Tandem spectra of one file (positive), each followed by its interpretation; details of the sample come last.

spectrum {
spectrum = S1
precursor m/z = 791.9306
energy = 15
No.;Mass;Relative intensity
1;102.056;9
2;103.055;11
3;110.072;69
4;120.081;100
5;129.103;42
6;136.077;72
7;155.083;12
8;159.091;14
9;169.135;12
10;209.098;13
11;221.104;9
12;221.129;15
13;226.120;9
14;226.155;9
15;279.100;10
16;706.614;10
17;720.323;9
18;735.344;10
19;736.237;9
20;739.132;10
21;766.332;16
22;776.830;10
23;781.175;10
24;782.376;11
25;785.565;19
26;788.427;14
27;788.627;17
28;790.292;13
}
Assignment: Likely multiply charged ion. This ion alone may not settle the call. The spectrum may be mixed. Elutes at 10.5 min.

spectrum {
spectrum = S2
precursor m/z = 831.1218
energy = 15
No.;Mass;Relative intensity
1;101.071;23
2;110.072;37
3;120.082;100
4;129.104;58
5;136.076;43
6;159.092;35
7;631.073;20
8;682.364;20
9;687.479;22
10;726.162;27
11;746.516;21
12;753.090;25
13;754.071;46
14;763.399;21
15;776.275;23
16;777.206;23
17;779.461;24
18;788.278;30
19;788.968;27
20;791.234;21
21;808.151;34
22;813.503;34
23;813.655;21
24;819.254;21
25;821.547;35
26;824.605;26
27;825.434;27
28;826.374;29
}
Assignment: No confident formula. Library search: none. The spectrum may be mixed. Elutes at 10.7 min.

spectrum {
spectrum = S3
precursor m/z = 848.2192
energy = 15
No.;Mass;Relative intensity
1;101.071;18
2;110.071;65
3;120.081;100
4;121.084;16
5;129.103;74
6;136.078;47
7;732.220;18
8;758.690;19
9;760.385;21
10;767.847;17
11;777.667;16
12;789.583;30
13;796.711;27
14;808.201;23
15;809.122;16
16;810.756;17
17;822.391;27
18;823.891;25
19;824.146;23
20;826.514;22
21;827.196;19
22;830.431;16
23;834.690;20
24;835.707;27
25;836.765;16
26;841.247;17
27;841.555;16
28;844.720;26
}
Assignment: No confident formula. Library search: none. The spectrum may be mixed. Elutes at 10.5 min.

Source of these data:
MS platform: Waters SYNAPT G2-S
